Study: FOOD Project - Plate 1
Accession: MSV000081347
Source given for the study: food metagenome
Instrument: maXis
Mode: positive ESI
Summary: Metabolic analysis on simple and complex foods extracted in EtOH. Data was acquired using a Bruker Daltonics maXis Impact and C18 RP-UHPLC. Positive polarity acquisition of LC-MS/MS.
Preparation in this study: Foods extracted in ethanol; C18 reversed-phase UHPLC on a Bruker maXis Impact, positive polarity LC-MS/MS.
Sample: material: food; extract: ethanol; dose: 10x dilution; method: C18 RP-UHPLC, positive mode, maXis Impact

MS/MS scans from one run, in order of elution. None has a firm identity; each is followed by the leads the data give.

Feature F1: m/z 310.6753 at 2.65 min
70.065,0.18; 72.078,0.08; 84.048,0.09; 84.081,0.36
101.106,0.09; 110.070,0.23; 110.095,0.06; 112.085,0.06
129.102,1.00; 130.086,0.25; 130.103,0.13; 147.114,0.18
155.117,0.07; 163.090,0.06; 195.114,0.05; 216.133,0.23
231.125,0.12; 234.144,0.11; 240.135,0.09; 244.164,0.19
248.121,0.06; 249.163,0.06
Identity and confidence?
Fragments with one fitting formula: 84.081 C5H10N+, 70.065 C4H8N+.

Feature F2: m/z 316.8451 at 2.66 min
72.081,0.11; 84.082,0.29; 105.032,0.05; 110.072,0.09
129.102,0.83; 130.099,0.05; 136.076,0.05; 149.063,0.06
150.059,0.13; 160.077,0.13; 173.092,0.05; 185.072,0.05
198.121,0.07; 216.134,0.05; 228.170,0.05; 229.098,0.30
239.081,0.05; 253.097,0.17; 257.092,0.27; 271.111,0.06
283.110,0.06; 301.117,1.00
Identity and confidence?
Fragments with one fitting formula: 84.082 C5H10N+, 72.081 C4H10N+.

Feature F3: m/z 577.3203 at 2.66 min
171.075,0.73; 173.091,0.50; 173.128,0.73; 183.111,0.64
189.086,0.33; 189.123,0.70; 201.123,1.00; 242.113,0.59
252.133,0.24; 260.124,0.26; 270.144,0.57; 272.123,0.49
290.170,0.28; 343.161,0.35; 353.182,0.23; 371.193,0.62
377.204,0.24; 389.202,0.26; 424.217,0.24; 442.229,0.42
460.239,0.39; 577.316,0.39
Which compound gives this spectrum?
[M+H]+ of C24H44N6O10; probably CC(NC(=O)C(NC(=O)C(CO)NC(=O)C(NC(=O)C(N)C(C)C)C(C)O)C(C)O)C(=O)NC(C(=O)O)C(C)C or a near isomer. Likely class: Carboxylic acids and derivatives. Confidence 0.71.
Peak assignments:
  171.075 C5H9N5O2+•
  173.091 C7H13N2O3+
  173.128 C8H17N2O2+
  189.086 C7H13N2O4+
  189.123 C8H17N2O3+
  201.123 C9H17N2O3+
  242.113 C10H16N3O4+
  252.133 C12H18N3O3+
  260.124 C10H18N3O5+
  270.144 C12H20N3O4+
  272.123 C11H18N3O5+
  290.170 C12H24N3O5+
  377.204 C15H29N4O7+
  424.217 C18H34NO10+
  442.229 C19H32N5O7+
  460.239 C19H34N5O8+
  577.316 precursor
Chance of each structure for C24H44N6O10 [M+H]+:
  CC(NC(=O)C(NC(=O)C(CO)NC(=O)C(NC(=O)C(N)C(C)C)C(C)O)C(C)O)C(=O)NC(C(=O)O)C(C)C: 71%
  not listed: 29%

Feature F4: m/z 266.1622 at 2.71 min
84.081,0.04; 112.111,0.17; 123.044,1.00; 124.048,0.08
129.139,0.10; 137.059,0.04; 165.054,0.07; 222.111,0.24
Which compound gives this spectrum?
Fragments with one fitting formula: 129.139 C7H17N2+, 112.111 C7H14N+. Ranked ion formulas (unconfirmed): C12H20N5O2+ (score 0.14, explains 79%).

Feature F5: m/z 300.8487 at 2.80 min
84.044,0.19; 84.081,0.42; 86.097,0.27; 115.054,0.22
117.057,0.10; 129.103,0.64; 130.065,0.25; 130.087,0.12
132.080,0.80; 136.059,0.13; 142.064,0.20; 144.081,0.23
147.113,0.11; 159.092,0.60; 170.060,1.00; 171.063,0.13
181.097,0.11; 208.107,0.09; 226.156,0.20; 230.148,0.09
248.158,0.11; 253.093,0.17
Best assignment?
Fragments with one fitting formula: 86.097 C5H12N+, 84.081 C5H10N+, 84.044 C4H6NO+.

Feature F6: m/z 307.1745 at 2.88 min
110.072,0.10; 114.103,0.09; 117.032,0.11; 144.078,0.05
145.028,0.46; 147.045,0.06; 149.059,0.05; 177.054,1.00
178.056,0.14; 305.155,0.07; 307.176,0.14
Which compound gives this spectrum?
[M+H]+ of C15H22N4O3, probably Feruloyl agmatine, COc1cc(C=CC(=O)NCCCCNC(=N)N)ccc1O. Confidence 0.85.
Peak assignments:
  110.072 C5H8N3+
  114.103 C5H12N3+ (piece *CCCCNC(=N)N)
  145.028 C9H5O2+
  147.045 C9H7O2+ coumaroyl acylium
  177.054 C10H9O3+ feruloyl acylium
  307.176 precursor
Chance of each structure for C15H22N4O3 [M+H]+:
  Feruloyl agmatine, COc1cc(C=CC(=O)NCCCCNC(=N)N)ccc1O: 85%
  not listed: 15%

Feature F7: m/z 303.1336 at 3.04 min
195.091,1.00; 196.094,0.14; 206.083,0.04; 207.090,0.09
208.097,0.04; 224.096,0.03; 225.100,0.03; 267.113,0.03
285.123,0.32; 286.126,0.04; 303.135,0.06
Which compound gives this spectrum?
Tentatively Aspergillspin B, OCC(O)C(O)CC(O)c1nccc2c1[nH]c1ccccc12 (C16H18N2O4, [M+H]+). Confidence 0.63.
Peak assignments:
  195.091 C13H11N2+
  207.090 C14H11N2+ (loss of C2H8O4)
  208.097 C11H14NO3+ (loss of C5H5NO)
  285.123 C16H17N2O3+ (loss of H2O)
  303.135 precursor
Chance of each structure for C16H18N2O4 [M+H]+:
  Aspergillspin B, OCC(O)C(O)CC(O)c1nccc2c1[nH]c1ccccc12: 63%
  not listed: 37%

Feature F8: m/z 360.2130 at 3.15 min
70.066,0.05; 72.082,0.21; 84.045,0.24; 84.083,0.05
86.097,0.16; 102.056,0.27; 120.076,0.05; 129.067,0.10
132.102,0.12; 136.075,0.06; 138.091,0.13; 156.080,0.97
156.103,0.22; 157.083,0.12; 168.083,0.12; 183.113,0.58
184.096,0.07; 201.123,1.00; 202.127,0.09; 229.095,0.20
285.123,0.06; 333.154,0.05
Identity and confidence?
Tentatively Glu-Val-Leu, CC(C)CC(NC(=O)C(NC(=O)C(N)CCC(=O)O)C(C)C)C(=O)O or a related isomer (C16H29N3O6, [M+H]+). Confidence 0.51.
Peak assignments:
  72.082 C4H10N+
  84.045 C4H6NO+
  86.097 C5H12N+
  102.056 C4H8NO2+
  120.076 C3H10N3O2+
  129.067 C5H9N2O2+
  132.102 C6H14NO2+
  136.075 C8H10NO+
  138.091 C8H12NO+
  156.080 C11H10N+
  156.103 C8H14NO2+
  183.113 C9H15N2O2+
  184.096 C9H14NO3+
  201.123 C9H17N2O3+
  229.095 C13H13N2O2+
Chance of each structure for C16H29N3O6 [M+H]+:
  Glu-Val-Leu, CC(C)CC(NC(=O)C(NC(=O)C(N)CCC(=O)O)C(C)C)C(=O)O: 32%
  Glu-Val-Ile, CCC(C)C(NC(=O)C(NC(=O)C(N)CCC(=O)O)C(C)C)C(=O)O: 11%
  not listed: 57%

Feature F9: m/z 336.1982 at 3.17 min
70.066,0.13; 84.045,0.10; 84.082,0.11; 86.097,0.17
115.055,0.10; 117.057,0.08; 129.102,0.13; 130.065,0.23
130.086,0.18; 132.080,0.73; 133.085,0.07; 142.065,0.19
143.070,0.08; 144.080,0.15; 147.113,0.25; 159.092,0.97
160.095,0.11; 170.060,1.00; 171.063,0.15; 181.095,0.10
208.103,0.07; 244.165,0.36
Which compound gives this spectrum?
Fragments with one fitting formula: 144.080 C10H10N+, 132.080 C9H10N+, 130.065 C9H8N+, 115.055 C9H7+, 86.097 C5H12N+, 84.082 C5H10N+, 84.045 C4H6NO+, 70.066 C4H8N+.

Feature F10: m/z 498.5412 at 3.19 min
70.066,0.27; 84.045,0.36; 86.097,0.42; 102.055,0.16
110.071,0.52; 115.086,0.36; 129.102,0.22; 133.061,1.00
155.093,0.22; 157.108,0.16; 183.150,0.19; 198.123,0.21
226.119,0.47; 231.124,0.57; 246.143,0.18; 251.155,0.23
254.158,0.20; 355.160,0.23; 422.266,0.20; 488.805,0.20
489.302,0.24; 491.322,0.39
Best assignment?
Fragments with one fitting formula: 115.086 C5H11N2O+, 102.055 C4H8NO2+, 86.097 C5H12N+, 84.045 C4H6NO+, 70.066 C4H8N+.

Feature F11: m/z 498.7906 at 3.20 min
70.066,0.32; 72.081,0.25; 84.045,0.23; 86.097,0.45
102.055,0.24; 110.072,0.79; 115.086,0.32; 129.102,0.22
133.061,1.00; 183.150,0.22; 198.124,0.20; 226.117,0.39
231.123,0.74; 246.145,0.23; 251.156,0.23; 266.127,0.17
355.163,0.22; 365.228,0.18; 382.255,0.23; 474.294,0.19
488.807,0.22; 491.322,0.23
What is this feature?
Fragments with one fitting formula: 115.086 C5H11N2O+, 102.055 C4H8NO2+, 86.097 C5H12N+, 84.045 C4H6NO+, 72.081 C4H10N+.

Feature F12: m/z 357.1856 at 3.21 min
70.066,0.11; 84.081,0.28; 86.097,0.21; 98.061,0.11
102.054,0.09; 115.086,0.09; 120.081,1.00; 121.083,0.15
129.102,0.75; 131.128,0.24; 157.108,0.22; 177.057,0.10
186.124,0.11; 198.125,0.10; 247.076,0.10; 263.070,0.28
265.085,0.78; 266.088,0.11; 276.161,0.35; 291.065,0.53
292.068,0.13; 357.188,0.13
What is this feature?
Fragments with one fitting formula: 131.128 C5H15N4+, 120.081 C8H10N+, 115.086 C5H11N2O+, 102.054 C4H8NO2+, 98.061 C5H8NO+, 86.097 C5H12N+, 84.081 C5H10N+, 70.066 C4H8N+.

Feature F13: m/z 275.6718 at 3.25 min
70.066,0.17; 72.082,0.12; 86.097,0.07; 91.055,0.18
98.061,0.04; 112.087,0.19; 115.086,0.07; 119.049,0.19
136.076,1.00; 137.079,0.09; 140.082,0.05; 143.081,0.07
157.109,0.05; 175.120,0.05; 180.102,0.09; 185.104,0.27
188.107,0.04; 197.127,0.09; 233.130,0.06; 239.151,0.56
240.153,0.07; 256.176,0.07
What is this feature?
Fragments with one fitting formula: 72.082 C4H10N+, 70.066 C4H8N+.

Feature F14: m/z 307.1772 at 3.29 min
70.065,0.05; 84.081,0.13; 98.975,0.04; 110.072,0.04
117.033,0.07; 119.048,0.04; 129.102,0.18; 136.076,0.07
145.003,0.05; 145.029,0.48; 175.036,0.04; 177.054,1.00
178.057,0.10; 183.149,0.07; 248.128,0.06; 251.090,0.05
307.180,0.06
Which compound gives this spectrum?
[M+H]+ of C15H22N4O3, probably Feruloyl agmatine, COc1cc(C=CC(=O)NCCCCNC(=N)N)ccc1O. Confidence 0.82.
Peak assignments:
  70.065 C4H8N+
  84.081 C5H10N+
  117.033 C8H5O+
  129.102 C6H13N2O+
  136.076 C8H10NO+
  145.029 C9H5O2+
  177.054 C10H9O3+ feruloyl acylium
  183.149 C10H19N2O+
  248.128 C14H18NO3+ (piece *CCCCNC(=O)C=Cc1ccc(O)c(OC)c1)
Chance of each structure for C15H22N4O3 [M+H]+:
  Feruloyl agmatine, COc1cc(C=CC(=O)NCCCCNC(=N)N)ccc1O: 82%
  not listed: 18%

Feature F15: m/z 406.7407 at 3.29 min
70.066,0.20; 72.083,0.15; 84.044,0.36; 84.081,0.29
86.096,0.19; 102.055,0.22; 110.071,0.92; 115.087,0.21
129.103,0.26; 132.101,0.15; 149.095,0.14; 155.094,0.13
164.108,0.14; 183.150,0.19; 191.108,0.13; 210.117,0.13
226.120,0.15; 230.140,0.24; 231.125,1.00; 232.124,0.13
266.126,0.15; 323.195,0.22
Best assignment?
Fragments with one fitting formula: 129.103 C6H13N2O+, 115.087 C5H11N2O+, 102.055 C4H8NO2+, 86.096 C5H12N+, 84.081 C5H10N+, 84.044 C4H6NO+, 70.066 C4H8N+.

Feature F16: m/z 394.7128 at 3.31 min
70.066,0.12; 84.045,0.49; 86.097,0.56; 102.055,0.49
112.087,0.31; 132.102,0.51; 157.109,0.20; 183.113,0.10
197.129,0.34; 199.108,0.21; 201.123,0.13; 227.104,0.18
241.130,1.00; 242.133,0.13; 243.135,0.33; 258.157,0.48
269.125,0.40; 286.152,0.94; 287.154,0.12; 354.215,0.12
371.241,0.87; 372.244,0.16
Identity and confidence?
Fragments with one fitting formula: 102.055 C4H8NO2+, 86.097 C5H12N+, 84.045 C4H6NO+, 70.066 C4H8N+.

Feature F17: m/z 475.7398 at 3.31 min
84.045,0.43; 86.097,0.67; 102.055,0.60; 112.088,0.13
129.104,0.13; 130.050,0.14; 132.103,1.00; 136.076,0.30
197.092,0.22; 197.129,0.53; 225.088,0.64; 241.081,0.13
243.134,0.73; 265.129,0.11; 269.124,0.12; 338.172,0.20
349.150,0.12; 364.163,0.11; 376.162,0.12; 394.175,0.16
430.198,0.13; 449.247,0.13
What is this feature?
Fragments with one fitting formula: 132.103 C6H14NO2+, 130.050 C5H8NO3+, 102.055 C4H8NO2+, 86.097 C5H12N+, 84.045 C4H6NO+.

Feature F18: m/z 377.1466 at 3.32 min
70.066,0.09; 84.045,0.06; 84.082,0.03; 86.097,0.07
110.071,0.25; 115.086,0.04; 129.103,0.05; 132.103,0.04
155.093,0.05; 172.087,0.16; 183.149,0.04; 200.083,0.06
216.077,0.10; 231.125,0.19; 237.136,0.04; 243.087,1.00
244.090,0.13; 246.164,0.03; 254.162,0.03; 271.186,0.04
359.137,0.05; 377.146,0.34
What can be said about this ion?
[M+H]+ of C17H20N4O6, probably Riboflavin, Cc1cc2nc3c(=O)[nH]c(=O)nc-3n(CC(O)C(O)C(O)CO)c2cc1C. Confidence 0.79.
Peak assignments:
  84.045 C4H6NO+
  86.097 C5H12N+
  110.071 C5H8N3+
  129.103 C6H13N2O+
  155.093 C6H11N4O+
  172.087 C10H10N3+
  216.077 C11H10N3O2+
  231.125 C12H15N4O+
  359.137 C17H19N4O5+ (loss of H2O)
  377.146 precursor
Chance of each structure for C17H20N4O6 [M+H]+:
  Riboflavin, Cc1cc2nc3c(=O)[nH]c(=O)nc-3n(CC(O)C(O)C(O)CO)c2cc1C: 79%
  Cc1cc2nc(-c3nnco3)c(=O)n(CC(O)C(O)C(O)CO)c2cc1C: 5%
  Cc1cc2nc3[nH]c(=O)n(CC(O)C(O)C(O)CO)c(=O)c3nc2cc1C: 4%
  not listed: 12%

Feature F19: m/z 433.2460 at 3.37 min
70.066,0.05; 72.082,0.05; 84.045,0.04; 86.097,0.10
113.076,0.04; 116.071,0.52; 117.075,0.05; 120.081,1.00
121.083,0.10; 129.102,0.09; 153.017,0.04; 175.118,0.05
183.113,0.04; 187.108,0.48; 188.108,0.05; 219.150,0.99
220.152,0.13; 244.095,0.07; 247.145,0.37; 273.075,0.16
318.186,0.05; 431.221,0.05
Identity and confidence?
[M+H]+ of C22H32N4O5; probably CC(NC(=O)C(NC(=O)C(N)Cc1ccccc1)C(C)C)C(=O)N1CCCC1C(=O)O or a near isomer. Likely class: Polypeptides. Confidence 0.75.
Peak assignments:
  70.066 C4H8N+
  86.097 C5H12N+
  116.071 C5H10NO2+
  120.081 C8H10N+
  129.102 C6H13N2O+
  175.118 C6H15N4O2+
  183.113 C9H15N2O2+
  187.108 C8H15N2O3+
  188.108 C12H14NO+
  219.150 C13H19N2O+
  247.145 C14H19N2O2+
  273.075 C15H13O5+
Chance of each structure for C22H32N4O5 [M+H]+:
  CC(NC(=O)C(NC(=O)C(N)Cc1ccccc1)C(C)C)C(=O)N1CCCC1C(=O)O: 75%
  not listed: 25%

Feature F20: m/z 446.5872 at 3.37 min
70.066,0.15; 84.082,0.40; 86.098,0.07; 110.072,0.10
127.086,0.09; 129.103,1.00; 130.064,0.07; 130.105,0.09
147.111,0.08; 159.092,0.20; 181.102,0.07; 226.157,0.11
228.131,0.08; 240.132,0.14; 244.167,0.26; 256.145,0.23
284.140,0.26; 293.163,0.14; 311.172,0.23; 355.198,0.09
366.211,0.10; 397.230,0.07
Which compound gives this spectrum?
Fragments with one fitting formula: 86.098 C5H12N+, 84.082 C5H10N+, 70.066 C4H8N+.

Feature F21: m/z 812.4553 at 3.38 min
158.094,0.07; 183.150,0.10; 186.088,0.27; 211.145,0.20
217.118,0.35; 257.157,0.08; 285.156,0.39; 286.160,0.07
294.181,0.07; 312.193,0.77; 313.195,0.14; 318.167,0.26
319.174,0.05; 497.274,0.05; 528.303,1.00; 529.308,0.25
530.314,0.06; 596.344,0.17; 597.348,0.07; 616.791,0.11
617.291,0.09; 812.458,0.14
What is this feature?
C36H62N9O12+; most likely C36H61N9O12 as [M+H]+. No structure assigned. Confidence 0.80.
Peak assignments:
  183.150 C10H19N2O+
  186.088 C7H12N3O3+
  211.145 C11H19N2O2+
  257.157 C6H21N6O5+
  812.458 precursor

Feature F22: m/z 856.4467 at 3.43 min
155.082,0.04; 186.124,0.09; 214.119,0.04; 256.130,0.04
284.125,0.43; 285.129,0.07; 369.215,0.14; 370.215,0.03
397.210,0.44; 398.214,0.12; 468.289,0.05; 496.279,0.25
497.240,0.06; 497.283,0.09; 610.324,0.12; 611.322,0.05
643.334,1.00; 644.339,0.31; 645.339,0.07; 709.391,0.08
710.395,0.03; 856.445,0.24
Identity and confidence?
C37H62N9O14+; most likely C37H61N9O14 as [M+H]+. No structure assigned. Confidence 0.85.
Peak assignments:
  155.082 C7H11N2O2+
  186.124 C8H16N3O2+
  214.119 C9H16N3O3+
  856.445 precursor
Chance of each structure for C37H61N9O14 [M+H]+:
  CCC(C)C(NC(=O)C(CCC(=O)O)NC(=O)CNC(=O)C1CCCN1C(=O)C(NC(=O)C(N)CC(N)=O)C(C)C)C(=O)NC(C(=O)NC(CCC(=O)O)C(=O)O)C(C)C (in silico): 7%
  CC(C)CC(NC(=O)C(CCC(=O)O)NC(=O)CNC(=O)C1CCCN1C(=O)C(NC(=O)C(N)CC(N)=O)C(C)C)C(=O)NC(C(=O)NC(CCC(=O)O)C(=O)O)C(C)C (in silico): 4%
  not listed: 89%
